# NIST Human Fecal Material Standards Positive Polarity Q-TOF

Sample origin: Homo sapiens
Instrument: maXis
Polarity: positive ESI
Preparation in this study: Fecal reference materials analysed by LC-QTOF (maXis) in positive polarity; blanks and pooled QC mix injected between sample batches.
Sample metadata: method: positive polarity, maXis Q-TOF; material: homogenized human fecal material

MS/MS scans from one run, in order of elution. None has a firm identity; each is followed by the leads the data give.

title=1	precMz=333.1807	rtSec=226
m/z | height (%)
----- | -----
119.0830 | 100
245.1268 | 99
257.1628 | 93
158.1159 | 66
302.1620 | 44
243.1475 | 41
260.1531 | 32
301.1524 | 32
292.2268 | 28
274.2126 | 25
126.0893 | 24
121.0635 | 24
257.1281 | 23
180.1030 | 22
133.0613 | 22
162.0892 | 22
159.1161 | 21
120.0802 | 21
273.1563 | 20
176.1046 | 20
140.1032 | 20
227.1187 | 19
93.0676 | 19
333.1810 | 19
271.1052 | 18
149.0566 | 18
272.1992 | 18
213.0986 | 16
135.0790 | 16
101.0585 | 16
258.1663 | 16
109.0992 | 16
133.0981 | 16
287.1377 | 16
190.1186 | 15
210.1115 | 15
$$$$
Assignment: Likely calcium adduct ion: CaC14H31NO5+.

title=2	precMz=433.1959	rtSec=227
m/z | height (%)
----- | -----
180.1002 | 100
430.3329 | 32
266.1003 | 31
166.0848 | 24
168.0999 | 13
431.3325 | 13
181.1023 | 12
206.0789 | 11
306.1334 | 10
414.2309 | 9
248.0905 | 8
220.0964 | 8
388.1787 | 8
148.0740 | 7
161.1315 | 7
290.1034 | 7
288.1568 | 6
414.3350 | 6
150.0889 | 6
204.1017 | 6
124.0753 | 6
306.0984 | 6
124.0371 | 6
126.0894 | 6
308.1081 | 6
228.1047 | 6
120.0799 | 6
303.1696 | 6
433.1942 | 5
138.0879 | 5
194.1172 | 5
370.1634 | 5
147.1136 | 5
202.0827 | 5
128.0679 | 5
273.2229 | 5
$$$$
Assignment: By mass alone: 161.1315 C12H17+, 124.0753 C7H10NO+.

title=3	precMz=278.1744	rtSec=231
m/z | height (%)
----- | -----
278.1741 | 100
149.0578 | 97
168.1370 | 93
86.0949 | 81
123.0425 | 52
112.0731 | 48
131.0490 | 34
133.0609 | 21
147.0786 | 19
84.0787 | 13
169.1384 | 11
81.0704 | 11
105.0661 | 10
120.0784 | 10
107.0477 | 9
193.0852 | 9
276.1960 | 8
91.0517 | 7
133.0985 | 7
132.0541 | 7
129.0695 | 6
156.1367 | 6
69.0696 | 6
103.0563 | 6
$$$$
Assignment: [M+H]+ of C16H23NO3, probably O=C(CCCCc1ccc(O)c(O)c1)N1CCCCC1. Likely class: Piperidines.
Possible structures for C16H23NO3 [M+H]+ (probability): O=C(CCCCc1ccc(O)c(O)c1)N1CCCCC1 75%; none of these 25%
Assigned peaks: 278.1741 C16H24NO3+ precursor; 193.0852 C11H13O3+ (*C(=O)CCCCc1ccc(O)c(O)c1); 168.1370 C10H18NO+ (*CCCCC(=O)N1CCCCC1); 156.1367 C9H18NO+ (*CCCC(=O)N1CCCCC1); 149.0578 C9H9O2+; 147.0786 C10H11O+; 133.0985 C10H13+; 129.0695 C10H9+; 123.0425 C7H7O2+ (*Cc1ccc(O)c(O)c1); 112.0731 C6H10NO+ (*C(=O)N1CCCCC1); 107.0477 C7H7O+ hydroxybenzyl; 86.0949 C5H12N+ (*N1CCCCC1); 84.0787 C5H10N+ tetrahydropyridinium (piperidine type); 69.0696 C5H9+

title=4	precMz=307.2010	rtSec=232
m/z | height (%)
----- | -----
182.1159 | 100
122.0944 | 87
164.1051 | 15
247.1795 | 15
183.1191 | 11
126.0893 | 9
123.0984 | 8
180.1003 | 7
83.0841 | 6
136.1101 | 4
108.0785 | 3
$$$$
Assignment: Ion formula probably C17H27N2O3+.
Assigned peaks: 247.1795 C15H23N2O+ (C2H4O2 lost); 182.1159 C10H16NO2+; 180.1003 C10H14NO2+; 164.1051 C10H14NO+; 136.1101 C9H14N+; 126.0893 C7H12NO+; 122.0944 C8H12N+; 83.0841 C6H11+

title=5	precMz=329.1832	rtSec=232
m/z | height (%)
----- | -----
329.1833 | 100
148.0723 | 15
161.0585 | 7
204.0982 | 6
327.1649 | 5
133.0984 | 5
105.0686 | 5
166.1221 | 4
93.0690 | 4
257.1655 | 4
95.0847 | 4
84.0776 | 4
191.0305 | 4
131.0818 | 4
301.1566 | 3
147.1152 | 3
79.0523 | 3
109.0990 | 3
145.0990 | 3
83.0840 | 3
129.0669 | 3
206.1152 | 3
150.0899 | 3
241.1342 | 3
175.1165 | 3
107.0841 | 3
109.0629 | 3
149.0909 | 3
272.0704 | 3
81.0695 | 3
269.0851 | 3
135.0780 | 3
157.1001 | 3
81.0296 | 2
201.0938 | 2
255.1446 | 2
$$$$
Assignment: By mass alone: 157.1001 C12H13+, 147.1152 C11H15+, 107.0841 C8H11+, 105.0686 C8H9+, 95.0847 C7H11+, 93.0690 C7H9+, 83.0840 C6H11+, 81.0695 C6H9+.

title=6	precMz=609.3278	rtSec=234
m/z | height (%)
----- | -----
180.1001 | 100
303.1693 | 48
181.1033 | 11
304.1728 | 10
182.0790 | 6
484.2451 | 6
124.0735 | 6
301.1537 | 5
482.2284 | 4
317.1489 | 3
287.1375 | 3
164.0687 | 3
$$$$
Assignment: C33H45N4O7+; most likely C33H44N4O7 as [M+H]+. No structure assigned. Likely class: Tetrapyrroles and derivatives.
Possible structures for C33H44N4O7 [M+H]+ (probability): CCC1=C(C)C(Cc2[nH]c(Cc3[nH]c(CC4NC(=O)C(C)=C4CCO)c(C)c3CCC(=O)O)c(CCC(=O)O)c2C)NC1=O 30%; CC=C1C(=O)NC(Cc2[nH]c(Cc3[nH]c(=CC4NC(=O)C(C)C4CC)c(=CO)c3CCC(=O)O)c(CCC(=O)O)c2C)C1C 4%; CCC1C(=O)NC(Cc2[nH]c(Cc3[nH]c(C=C4NC(=O)C(C)C4CC)c(C)c3CCC(=O)O)c(CCC(=O)O)c2C)C1=CO 4%; none of these 62%
Assigned peaks: 484.2451 C31H34NO4+; 182.0790 C9H12NO3+; 180.1001 C10H14NO2+; 124.0735 C7H10NO+

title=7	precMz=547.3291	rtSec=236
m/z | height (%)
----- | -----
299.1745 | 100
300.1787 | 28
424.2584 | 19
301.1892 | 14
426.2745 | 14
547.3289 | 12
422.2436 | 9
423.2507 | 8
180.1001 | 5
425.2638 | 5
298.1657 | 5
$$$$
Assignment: C32H43N4O4+; most likely C32H42N4O4 as [M+H]+. No structure assigned. A better scan would help confirm this.
Assigned peaks: 426.2745 C30H36NO+; 424.2584 C30H34NO+; 422.2436 C30H32NO+; 299.1745 C23H23+; 180.1001 C10H14NO2+

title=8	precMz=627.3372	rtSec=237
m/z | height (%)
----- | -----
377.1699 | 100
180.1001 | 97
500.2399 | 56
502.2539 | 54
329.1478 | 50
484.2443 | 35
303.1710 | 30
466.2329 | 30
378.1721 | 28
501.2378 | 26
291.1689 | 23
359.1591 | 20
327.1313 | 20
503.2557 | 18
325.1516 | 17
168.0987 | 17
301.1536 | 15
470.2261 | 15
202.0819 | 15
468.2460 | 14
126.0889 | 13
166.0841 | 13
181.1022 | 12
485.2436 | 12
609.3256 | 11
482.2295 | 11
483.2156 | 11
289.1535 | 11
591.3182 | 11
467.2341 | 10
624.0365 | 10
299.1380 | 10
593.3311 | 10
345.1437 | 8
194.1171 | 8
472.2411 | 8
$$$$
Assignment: Ion formula probably C33H47N4O8+. A better scan would help confirm this.
Assigned peaks: 609.3256 C33H45N4O7+ (H2O lost); 502.2539 C31H36NO5+; 501.2378 C26H35N3O7+•; 500.2399 C31H34NO5+; 485.2436 C26H35N3O6+•; 484.2443 C31H34NO4+; 483.2156 C25H31N4O6+; 482.2295 C31H32NO4+; 466.2329 C31H32NO3+; 377.1699 C24H25O4+; 359.1591 C24H23O3+; 345.1437 C23H21O3+; 327.1313 C18H19N2O4+; 325.1516 C19H21N2O3+; 303.1710 C22H23O+; 180.1001 C10H14NO2+; 166.0841 C9H12NO2+

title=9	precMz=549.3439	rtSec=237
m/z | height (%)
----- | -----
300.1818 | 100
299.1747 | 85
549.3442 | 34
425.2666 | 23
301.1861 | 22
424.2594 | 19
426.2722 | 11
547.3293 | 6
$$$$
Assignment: Ion formula probably C32H45N4O4+. A better scan would help confirm this.
Assigned peaks: 424.2594 C30H34NO+; 299.1747 C23H23+

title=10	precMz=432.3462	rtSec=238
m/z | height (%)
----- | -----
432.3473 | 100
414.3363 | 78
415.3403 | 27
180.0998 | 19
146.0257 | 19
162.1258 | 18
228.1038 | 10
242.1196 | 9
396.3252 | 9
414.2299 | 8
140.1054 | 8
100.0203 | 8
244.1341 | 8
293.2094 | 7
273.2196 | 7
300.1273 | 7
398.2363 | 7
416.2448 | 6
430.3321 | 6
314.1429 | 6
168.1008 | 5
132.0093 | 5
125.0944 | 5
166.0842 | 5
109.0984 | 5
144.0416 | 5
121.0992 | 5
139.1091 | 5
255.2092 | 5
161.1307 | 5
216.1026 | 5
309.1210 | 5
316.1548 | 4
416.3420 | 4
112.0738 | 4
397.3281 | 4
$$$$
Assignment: By mass alone: 162.1258 C11H16N+, 161.1307 C12H17+. Candidate ion formulas, none certain: C24H50NO3S+ (score 0.18, explains 72%).

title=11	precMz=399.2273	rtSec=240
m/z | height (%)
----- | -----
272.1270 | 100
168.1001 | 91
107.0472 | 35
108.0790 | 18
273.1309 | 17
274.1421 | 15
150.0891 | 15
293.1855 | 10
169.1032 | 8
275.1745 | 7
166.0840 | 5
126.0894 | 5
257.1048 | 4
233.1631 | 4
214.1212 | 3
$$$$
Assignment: C23H31N2O4+; most likely C23H30N2O4 as [M+H]+. No structure assigned. A better scan would help confirm this.
Assigned peaks: 293.1855 C21H25O+; 275.1745 C21H23+; 274.1421 C16H20NO3+; 272.1270 C16H18NO3+; 233.1631 C14H21N2O+; 168.1001 C9H14NO2+; 166.0840 C9H12NO2+; 150.0891 C9H12NO+; 126.0894 C7H12NO+; 108.0790 C7H10N+; 107.0472 C7H7O+

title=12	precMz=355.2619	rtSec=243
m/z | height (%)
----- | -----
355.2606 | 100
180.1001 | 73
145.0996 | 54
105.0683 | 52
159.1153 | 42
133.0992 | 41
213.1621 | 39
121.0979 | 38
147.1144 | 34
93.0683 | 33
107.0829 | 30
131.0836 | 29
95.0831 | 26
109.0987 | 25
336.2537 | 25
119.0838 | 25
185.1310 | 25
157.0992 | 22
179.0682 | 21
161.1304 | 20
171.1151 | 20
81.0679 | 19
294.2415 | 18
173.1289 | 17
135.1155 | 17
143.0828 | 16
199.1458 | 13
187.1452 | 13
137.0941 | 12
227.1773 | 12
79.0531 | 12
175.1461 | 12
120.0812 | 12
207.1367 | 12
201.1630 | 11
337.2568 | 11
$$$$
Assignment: By mass alone: 171.1151 C13H15+, 161.1304 C12H17+, 159.1153 C12H15+, 157.0992 C12H13+, 145.0996 C11H13+, 135.1155 C10H15+, 131.0836 C10H11+, 119.0838 C9H11+, 105.0683 C8H9+, 79.0531 C6H7+.

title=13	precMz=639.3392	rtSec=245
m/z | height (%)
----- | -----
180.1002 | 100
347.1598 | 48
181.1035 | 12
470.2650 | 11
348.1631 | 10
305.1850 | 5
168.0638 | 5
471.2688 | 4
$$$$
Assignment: C34H47N4O8+; most likely C34H46N4O8 as [M+H]+. No structure assigned. Likely class: Tetrapyrroles and derivatives.
Assigned peaks: 470.2650 C31H36NO3+; 347.1598 C23H23O3+; 180.1002 C10H14NO2+; 168.0638 C8H10NO3+

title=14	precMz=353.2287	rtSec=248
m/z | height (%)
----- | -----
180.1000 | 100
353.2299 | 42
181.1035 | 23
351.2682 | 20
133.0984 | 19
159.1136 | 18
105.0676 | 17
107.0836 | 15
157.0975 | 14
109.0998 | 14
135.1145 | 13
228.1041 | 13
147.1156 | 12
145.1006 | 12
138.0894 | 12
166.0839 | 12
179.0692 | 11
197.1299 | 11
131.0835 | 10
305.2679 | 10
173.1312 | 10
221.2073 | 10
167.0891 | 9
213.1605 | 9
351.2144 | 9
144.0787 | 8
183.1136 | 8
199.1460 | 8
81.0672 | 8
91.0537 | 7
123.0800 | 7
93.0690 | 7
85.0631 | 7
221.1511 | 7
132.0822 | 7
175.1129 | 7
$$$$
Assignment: Ion formula probably C20H33O5+. A better scan would help confirm this.

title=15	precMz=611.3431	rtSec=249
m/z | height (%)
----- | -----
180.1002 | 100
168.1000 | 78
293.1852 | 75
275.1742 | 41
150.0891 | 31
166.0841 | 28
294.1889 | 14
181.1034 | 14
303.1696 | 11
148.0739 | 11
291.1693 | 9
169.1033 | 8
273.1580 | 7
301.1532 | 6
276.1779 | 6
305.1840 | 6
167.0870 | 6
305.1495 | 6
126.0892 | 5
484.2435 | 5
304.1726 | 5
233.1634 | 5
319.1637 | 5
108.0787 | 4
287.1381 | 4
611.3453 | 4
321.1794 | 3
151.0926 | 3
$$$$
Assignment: C33H47N4O7+; most likely C33H46N4O7 as [M+H]+. No structure assigned. Likely class: Tetrapyrroles and derivatives.
Assigned peaks: 484.2435 C31H34NO4+; 305.1840 C17H25N2O3+; 305.1495 C21H21O2+; 303.1696 C22H23O+; 273.1580 C16H21N2O2+; 233.1634 C14H21N2O+; 180.1002 C10H14NO2+; 168.1000 C9H14NO2+; 166.0841 C9H12NO2+; 150.0891 C9H12NO+; 148.0739 C9H10NO+; 126.0892 C7H12NO+; 108.0787 C7H10N+

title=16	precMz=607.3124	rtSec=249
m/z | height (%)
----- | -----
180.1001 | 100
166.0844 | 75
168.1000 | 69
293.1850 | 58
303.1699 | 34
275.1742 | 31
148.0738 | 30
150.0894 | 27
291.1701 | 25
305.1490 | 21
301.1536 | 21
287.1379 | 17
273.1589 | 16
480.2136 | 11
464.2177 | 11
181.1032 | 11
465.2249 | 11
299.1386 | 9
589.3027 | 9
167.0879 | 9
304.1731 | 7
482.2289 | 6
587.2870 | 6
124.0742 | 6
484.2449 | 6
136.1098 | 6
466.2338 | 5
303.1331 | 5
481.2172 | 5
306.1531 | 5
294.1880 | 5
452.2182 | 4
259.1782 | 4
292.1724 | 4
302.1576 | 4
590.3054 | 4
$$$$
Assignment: C33H43N4O7+; most likely C33H42N4O7 as [M+H]+. No structure assigned. Likely class: Tetrapyrroles and derivatives.
Assigned peaks: 484.2449 C31H34NO4+; 482.2289 C31H32NO4+; 480.2136 C31H30NO4+; 466.2338 C31H32NO3+; 464.2177 C31H30NO3+; 452.2182 C30H30NO3+; 305.1490 C21H21O2+; 303.1699 C22H23O+; 299.1386 C22H19O+; 291.1701 C21H23O+; 273.1589 C21H21+; 259.1782 C16H23N2O+; 180.1001 C10H14NO2+; 168.1000 C9H14NO2+; 166.0844 C9H12NO2+; 150.0894 C9H12NO+; 148.0738 C9H10NO+; 136.1098 C9H14N+; 124.0742 C7H10NO+
